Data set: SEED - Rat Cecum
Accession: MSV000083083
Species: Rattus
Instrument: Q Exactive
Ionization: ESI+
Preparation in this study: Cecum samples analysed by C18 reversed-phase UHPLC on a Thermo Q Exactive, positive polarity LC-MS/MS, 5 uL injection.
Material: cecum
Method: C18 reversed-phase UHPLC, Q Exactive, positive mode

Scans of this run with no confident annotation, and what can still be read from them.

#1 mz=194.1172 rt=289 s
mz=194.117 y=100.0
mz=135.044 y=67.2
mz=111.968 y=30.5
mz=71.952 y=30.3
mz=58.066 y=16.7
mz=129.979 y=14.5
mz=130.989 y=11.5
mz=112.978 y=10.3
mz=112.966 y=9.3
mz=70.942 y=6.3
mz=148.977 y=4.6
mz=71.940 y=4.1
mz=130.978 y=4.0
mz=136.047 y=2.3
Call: Ion C11H16NO2+, likely [M]+ of C11H16NO2; structure open.

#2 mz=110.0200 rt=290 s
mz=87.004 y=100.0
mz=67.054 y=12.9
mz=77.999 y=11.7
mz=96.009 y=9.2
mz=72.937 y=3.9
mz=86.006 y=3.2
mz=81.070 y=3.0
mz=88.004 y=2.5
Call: Probably not a sample metabolite as such: magnesium adduct ion, MgC2H4N3O+. A better scan would help confirm this.

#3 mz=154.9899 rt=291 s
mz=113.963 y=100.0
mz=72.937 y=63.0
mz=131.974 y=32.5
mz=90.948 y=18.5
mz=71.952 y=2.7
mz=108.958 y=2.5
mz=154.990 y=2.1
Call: Likely inorganic or metal-containing ion.

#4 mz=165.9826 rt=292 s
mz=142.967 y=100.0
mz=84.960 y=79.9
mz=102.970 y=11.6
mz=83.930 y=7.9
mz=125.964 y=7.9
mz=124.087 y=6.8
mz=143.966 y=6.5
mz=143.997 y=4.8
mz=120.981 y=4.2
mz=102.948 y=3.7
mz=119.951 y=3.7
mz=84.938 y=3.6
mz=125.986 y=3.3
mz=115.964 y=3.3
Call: Likely inorganic or metal-containing ion.

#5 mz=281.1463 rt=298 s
mz=281.146 y=100.0 ann=C12H22N2NaO4+ (precursor)
mz=238.142 y=13.7 ann=C11H21NNaO3+
mz=264.120 y=7.7 ann=C12H19NNaO4+
mz=95.085 y=2.3 ann=C7H11+
mz=171.117 y=2.1
mz=79.903 y=1.7
Call: Ion C12H22N2NaO4+, likely [M+Na]+ of C12H22N2O4; structure open.
Structure candidates for C12H22N2O4 [M+Na]+, most likely first: NC(=O)NC(=O)CCCCCCCCCC(=O)O (in silico), p=0.14; none of these, p=0.86

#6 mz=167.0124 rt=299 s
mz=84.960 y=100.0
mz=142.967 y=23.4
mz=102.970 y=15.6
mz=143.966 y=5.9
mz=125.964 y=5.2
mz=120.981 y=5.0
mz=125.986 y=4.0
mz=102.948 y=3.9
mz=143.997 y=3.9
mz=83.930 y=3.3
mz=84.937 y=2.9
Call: Likely inorganic or metal-containing ion.

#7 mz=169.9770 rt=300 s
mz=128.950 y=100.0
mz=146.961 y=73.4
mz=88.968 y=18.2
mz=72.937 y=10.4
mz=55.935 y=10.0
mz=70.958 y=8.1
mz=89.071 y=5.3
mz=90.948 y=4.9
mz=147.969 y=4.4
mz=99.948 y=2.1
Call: Likely inorganic or metal-containing ion.

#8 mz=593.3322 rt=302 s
mz=180.101 y=100.0 ann=C10H14NO2+
mz=303.171 y=18.9 ann=C17H23N2O3+
mz=299.175 y=11.9 ann=C18H23N2O2+
mz=136.112 y=5.9 ann=C9H14N+
mz=347.162 y=5.6
mz=181.104 y=4.0
mz=124.076 y=3.9
mz=514.533 y=3.2
mz=234.178 y=3.1
mz=424.120 y=2.8
mz=202.020 y=2.8
Call: Tentatively Urobilinogen, CCC1=C(C)C(Cc2[nH]c(Cc3[nH]c(CC4NC(=O)C(C)=C4CC)c(C)c3CCC(=O)O)c(CCC(=O)O)c2C)NC1=O (C33H44N4O6, [M+H]+). Class: Tetrapyrroles and derivatives.
Structure candidates for C33H44N4O6 [M+H]+, most likely first: Urobilinogen, CCC1=C(C)C(Cc2[nH]c(Cc3[nH]c(CC4NC(=O)C(C)=C4CC)c(C)c3CCC(=O)O)c(CCC(=O)O)c2C)NC1=O, p=0.59; CCC1=C(C)C(Cc2[nH]c(Cc3[nH]c(CC4NC(=O)C(CC)=C4C)c(C)c3CCC(=O)O)c(CCC(=O)O)c2C)NC1=O, p=0.08; none of these, p=0.33

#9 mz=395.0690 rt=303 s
mz=313.097 y=100.0 ann=C20H13N2O2+
mz=289.154 y=43.6
mz=395.070 y=15.6 ann=C20H15N2O5S+ (precursor)
mz=102.958 y=9.6
mz=229.135 y=9.4
mz=107.048 y=8.8 ann=C7H7O+
mz=313.217 y=8.3
mz=115.847 y=7.2
mz=50.064 y=5.6
Call: Best ion formula, uncertain: C20H15N2O5S+. Class: Anthracenes. A better scan would help confirm this.
Structure candidates for C20H14N2O5S [M+H]+, most likely first: 1-amino-4-anilino-9,10-dioxoanthracene-2-sulfonic acid, Nc1c(S(=O)(=O)O)cc(Nc2ccccc2)c2c1C(=O)c1ccccc1C2=O, p=0.31; none of these, p=0.69

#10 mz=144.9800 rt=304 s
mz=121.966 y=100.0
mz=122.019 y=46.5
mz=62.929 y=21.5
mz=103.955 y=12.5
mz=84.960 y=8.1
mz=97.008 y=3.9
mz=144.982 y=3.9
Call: Likely inorganic or metal-containing ion.

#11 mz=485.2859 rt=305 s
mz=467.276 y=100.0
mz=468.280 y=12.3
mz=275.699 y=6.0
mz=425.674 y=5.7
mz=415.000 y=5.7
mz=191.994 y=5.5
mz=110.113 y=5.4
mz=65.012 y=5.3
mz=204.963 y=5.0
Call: Losses from the precursor: H2O to 467.276. Ranked ion formulas (unconfirmed): C24H41N2O8+ 0.30. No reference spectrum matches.

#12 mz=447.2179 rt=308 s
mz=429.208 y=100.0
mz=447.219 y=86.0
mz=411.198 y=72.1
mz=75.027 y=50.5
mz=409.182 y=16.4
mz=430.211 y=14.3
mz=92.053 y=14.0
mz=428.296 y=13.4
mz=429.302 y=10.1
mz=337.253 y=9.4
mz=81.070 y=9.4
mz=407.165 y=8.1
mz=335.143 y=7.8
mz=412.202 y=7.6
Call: Losses from the precursor: H2O to 429.208, 2 H2O to 411.198. Small ions: 81.070 C6H9+. Ranked ion formulas (unconfirmed): C25H35O5S+ 0.12. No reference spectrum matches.

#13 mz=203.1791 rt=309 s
mz=203.179 y=100.0 ann=C15H23+ (precursor)
mz=185.132 y=27.2
mz=147.117 y=27.0 ann=C11H15+
mz=107.085 y=24.4 ann=C8H11+
mz=95.085 y=23.6 ann=C7H11+
mz=121.101 y=20.9 ann=C9H13+
mz=143.085 y=20.6
mz=159.117 y=19.7 ann=C12H15+
mz=109.101 y=16.8 ann=C8H13+
mz=161.132 y=15.6 ann=C12H17+
mz=81.070 y=15.6 ann=C6H9+
mz=133.101 y=14.2 ann=C10H13+
mz=175.148 y=13.1 ann=C13H19+
mz=93.070 y=11.5 ann=C7H9+
Call: The ion is C15H23+.

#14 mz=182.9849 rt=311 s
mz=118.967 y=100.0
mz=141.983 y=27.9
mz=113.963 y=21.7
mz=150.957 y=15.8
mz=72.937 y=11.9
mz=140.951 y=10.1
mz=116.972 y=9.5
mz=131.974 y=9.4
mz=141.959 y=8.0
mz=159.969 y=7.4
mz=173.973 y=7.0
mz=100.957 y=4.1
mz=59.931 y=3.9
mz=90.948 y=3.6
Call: Likely inorganic or metal-containing ion.

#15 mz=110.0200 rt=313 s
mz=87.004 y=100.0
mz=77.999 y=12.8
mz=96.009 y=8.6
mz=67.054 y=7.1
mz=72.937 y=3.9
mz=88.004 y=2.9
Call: Probably not a sample metabolite as such: magnesium adduct ion, MgC2H4N3O+. A better scan would help confirm this.

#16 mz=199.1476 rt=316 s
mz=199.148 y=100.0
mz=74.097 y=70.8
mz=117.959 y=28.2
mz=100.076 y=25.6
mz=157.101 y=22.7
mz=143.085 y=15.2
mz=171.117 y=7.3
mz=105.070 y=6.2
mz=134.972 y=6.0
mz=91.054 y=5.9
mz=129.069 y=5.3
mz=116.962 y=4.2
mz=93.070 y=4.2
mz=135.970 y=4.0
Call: Best ion formula, uncertain: C15H19+. Possibly formed in the source.

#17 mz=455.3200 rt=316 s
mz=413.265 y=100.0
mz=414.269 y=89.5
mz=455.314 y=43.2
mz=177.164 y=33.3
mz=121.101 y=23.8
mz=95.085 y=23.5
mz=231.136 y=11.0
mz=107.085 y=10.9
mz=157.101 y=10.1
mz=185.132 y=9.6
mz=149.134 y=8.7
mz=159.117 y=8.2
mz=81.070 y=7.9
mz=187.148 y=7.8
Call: Best ion formula, uncertain: C22H47O9+. The call may need more than this one scan. Much of the strong signal is not assigned to this ion.

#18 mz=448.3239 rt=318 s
mz=75.026 y=100.0 ann=C3H7S+
mz=430.314 y=37.5 ann=C27H44NOS+
mz=92.053 y=23.0 ann=C3H10NS+
mz=448.325 y=13.7 ann=C27H46NO2S+ (precursor)
mz=147.116 y=6.8 ann=C11H15+
mz=339.267 y=6.6 ann=C24H35O+
mz=161.133 y=6.3 ann=C12H17+
mz=174.095 y=6.2 ann=C8H16NOS+
mz=149.133 y=4.9 ann=C11H17+
mz=81.070 y=4.8 ann=C6H9+
mz=431.317 y=4.6
mz=215.179 y=4.4 ann=C16H23+
mz=135.116 y=4.2 ann=C10H15+
mz=175.148 y=4.2 ann=C13H19+
Call: Best ion formula, uncertain: C27H46NO2S+.
Structure candidates for C27H47NO3S [M+H-H2O]+, most likely first: CSCCNC(=O)CCC(C)C1CCC2C3C(O)CC4CC(O)CCC4(C)C3CCC12C, p=0.41; CSCCNC(=O)CCC(C)C1CCC2C3CCC4CC(O)CCC4(C)C3CC(O)C12C, p=0.05; none of these, p=0.54

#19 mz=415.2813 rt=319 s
mz=415.280 y=100.0 ann=C24H40NaO4+ (precursor)
mz=119.085 y=62.5 ann=C9H11+
mz=397.272 y=10.3 ann=C24H38NaO3+
mz=161.132 y=6.6 ann=C12H17+
mz=139.878 y=5.2
mz=347.315 y=4.9
mz=222.884 y=4.7
Call: Best ion formula, uncertain: C24H40NaO4+.

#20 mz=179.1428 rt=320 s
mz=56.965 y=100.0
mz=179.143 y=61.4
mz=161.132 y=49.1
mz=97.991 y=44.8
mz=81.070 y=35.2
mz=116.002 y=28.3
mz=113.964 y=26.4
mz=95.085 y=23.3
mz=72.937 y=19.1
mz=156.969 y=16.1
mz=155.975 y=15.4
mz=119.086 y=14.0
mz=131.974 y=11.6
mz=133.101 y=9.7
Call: Ion C12H19O+, likely [M+H]+ of C12H18O; structure open. Much of the strong signal is not assigned to this ion.

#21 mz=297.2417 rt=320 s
mz=81.070 y=100.0 ann=C6H9+
mz=95.085 y=97.9 ann=C7H11+
mz=109.101 y=65.0 ann=C8H13+
mz=67.054 y=62.2 ann=C5H7+
mz=279.231 y=60.9 ann=C18H31O2+
mz=297.242 y=43.7 ann=C18H33O3+ (precursor)
mz=121.101 y=30.9 ann=C9H13+
mz=69.070 y=28.0 ann=C5H9+
mz=107.085 y=27.1 ann=C8H11+
mz=123.117 y=25.1 ann=C9H15+
mz=93.070 y=24.8 ann=C7H9+
mz=261.221 y=24.8 ann=C18H29O+
mz=135.117 y=24.2 ann=C10H15+
mz=83.086 y=23.7 ann=C6H11+
Call: A weak lead: FA 18:1;O2, C18H34O4, [M+H-H2O]+.

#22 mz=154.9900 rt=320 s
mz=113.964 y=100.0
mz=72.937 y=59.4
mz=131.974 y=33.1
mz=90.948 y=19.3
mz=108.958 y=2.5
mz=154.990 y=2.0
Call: Likely inorganic or metal-containing ion.

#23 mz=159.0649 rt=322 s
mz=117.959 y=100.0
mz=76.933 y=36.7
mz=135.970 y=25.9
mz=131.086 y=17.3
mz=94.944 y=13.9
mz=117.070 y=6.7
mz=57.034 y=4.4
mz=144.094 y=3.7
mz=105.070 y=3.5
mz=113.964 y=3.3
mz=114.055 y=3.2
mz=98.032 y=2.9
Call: Likely inorganic or metal-containing ion.

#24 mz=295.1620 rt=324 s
mz=295.162 y=100.0 ann=C13H24N2NaO4+ (precursor)
mz=278.135 y=12.2 ann=C13H21NNaO4+
mz=252.157 y=11.4 ann=C12H23NNaO3+
mz=185.133 y=2.0
mz=67.027 y=1.6
mz=96.098 y=1.5
Call: Best ion formula, uncertain: C13H24N2NaO4+.

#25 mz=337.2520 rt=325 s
mz=337.253 y=100.0 ann=C24H33O+ (precursor)
mz=319.242 y=35.0 ann=C24H31+
mz=209.132 y=22.9 ann=C16H17+
mz=255.174 y=20.6 ann=C18H23O+
mz=227.143 y=17.5 ann=C16H19O+
mz=309.257 y=16.4 ann=C23H33+
mz=145.101 y=14.0 ann=C11H13+
mz=237.164 y=9.5 ann=C18H21+
mz=225.164 y=9.5 ann=C17H21+
mz=143.085 y=9.4 ann=C11H11+
mz=95.085 y=9.1 ann=C7H11+
mz=199.148 y=8.7 ann=C15H19+
mz=171.117 y=7.9 ann=C13H15+
mz=159.117 y=7.4 ann=C12H15+
Call: Best ion formula, uncertain: C24H33O+. A better scan would help confirm this.

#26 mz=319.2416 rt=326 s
mz=319.242 y=100.0 ann=C24H31+ (precursor)
mz=209.133 y=10.2
mz=223.148 y=10.1 ann=C17H19+
mz=211.148 y=7.9 ann=C16H19+
mz=263.180 y=5.9 ann=C20H23+
mz=119.086 y=5.4 ann=C9H11+
mz=225.165 y=5.1
mz=81.070 y=5.0 ann=C6H9+
mz=95.085 y=4.9 ann=C7H11+
mz=171.117 y=3.9 ann=C13H15+
mz=183.117 y=3.6 ann=C14H15+
mz=277.196 y=3.6
mz=239.180 y=3.1
mz=257.929 y=2.8
Call: Best ion formula, uncertain: C24H31+. A better scan would help confirm this.

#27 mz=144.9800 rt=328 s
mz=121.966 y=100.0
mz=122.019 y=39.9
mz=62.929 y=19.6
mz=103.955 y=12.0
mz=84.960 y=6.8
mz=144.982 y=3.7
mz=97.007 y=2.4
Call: Likely inorganic or metal-containing ion.

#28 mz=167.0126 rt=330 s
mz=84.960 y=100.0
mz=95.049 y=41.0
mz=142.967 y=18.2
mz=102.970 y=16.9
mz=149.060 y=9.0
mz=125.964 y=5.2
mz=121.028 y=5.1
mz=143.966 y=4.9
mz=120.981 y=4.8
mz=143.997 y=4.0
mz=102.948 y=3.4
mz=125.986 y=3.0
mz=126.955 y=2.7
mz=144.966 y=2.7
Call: Likely inorganic or metal-containing ion.

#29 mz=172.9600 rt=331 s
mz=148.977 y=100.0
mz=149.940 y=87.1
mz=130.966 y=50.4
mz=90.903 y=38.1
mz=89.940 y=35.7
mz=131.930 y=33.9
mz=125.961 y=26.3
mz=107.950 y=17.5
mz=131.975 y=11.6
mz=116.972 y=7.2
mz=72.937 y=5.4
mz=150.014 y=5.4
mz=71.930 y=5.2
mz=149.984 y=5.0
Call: Likely inorganic or metal-containing ion.
